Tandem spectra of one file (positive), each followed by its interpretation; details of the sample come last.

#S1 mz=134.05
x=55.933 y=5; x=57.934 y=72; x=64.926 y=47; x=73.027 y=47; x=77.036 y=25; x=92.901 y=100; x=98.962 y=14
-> Reads as inorganic or metal-containing ion. Retention 8.9 min.

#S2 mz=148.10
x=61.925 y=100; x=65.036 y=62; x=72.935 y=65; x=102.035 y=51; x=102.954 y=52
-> Reads as inorganic or metal-containing ion. A better scan would help confirm this. Retention 8.9 min.

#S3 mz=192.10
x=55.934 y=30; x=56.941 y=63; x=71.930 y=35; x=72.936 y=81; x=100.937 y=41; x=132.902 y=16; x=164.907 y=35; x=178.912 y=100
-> Reads as inorganic or metal-containing ion. A better scan would help confirm this. Retention 8.9 min.

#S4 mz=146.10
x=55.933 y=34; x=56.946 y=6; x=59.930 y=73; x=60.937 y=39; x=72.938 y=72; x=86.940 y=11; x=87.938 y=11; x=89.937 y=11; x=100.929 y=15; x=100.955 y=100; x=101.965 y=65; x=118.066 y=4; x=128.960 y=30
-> Reads as inorganic or metal-containing ion. Retention 8.9 min.

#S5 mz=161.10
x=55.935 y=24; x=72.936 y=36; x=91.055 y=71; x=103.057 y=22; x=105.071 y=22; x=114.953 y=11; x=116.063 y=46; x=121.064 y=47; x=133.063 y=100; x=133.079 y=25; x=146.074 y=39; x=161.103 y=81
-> Reads as inorganic or metal-containing ion. A better scan would help confirm this. Retention 8.9 min.

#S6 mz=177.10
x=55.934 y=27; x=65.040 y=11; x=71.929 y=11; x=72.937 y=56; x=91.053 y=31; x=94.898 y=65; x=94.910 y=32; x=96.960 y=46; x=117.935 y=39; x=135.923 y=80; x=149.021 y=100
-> Reads as inorganic or metal-containing ion. A better scan would help confirm this. Retention 8.9 min.

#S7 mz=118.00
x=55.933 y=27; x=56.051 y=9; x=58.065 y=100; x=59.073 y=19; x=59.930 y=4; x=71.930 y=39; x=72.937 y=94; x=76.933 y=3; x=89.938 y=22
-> Reads as inorganic or metal-containing ion. Retention 8.9 min.

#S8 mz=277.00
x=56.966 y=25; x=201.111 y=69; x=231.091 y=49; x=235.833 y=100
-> Reads as inorganic or metal-containing ion. A better scan would help confirm this. Retention 8.9 min.

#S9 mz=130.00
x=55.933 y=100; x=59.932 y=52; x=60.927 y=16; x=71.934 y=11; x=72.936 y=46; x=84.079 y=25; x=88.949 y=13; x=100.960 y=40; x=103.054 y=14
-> Reads as inorganic or metal-containing ion. Retention 8.9 min.

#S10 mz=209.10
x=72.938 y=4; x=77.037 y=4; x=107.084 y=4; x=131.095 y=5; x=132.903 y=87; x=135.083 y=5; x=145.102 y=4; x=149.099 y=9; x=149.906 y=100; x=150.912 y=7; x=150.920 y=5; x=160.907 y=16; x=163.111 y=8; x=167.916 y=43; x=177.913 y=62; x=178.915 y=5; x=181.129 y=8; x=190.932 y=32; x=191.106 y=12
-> Reads as inorganic or metal-containing ion. Retention 8.9 min.

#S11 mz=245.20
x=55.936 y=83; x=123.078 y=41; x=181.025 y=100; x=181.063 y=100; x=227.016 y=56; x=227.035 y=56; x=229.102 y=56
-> Reads as inorganic or metal-containing ion. A better scan would help confirm this. Retention 8.9 min.

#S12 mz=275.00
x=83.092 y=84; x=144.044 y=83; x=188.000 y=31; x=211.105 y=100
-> Reads as inorganic or metal-containing ion. A better scan would help confirm this. Retention 8.9 min.

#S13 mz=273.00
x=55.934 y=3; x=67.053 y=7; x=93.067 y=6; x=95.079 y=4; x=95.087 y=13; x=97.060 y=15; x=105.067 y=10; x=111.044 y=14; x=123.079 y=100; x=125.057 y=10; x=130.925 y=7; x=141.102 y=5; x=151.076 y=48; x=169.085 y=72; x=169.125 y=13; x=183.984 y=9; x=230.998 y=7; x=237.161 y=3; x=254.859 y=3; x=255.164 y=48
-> Reads as inorganic or metal-containing ion. A better scan would help confirm this. Retention 8.9 min.

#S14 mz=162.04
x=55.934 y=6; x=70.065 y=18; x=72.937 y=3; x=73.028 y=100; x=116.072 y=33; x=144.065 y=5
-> Low-mass fragments fit 73.028 C3H5O2+. Retention 8.9 min.

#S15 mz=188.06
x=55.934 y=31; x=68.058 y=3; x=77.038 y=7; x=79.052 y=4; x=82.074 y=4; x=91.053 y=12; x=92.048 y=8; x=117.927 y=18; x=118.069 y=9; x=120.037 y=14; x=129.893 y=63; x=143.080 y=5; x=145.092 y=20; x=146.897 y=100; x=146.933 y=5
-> Reads as inorganic or metal-containing ion. A better scan would help confirm this. Retention 8.9 min.

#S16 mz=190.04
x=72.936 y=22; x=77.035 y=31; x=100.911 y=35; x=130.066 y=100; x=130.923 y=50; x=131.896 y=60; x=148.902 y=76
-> Reads as inorganic or metal-containing ion. A better scan would help confirm this. Retention 8.9 min.

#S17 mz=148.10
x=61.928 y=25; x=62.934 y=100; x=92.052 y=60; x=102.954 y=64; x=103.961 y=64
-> Reads as inorganic or metal-containing ion. A better scan would help confirm this. Retention 8.9 min.

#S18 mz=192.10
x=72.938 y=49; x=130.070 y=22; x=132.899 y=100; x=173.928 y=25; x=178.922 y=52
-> Reads as inorganic or metal-containing ion. A better scan would help confirm this. Retention 8.9 min.

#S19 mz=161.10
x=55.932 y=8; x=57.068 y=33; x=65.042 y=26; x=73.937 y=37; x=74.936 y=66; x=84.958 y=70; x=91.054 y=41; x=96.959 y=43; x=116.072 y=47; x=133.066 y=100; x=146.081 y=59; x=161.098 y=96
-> Reads as inorganic or metal-containing ion. A better scan would help confirm this. Retention 8.9 min.

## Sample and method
Source: Mus musculus
Instrument: ABI Sciex 5600 TripleTOF
Genotype: Ahr heterozygous (Ahr+/-)
Material: serum
Treatment: none (chow diet)
Sample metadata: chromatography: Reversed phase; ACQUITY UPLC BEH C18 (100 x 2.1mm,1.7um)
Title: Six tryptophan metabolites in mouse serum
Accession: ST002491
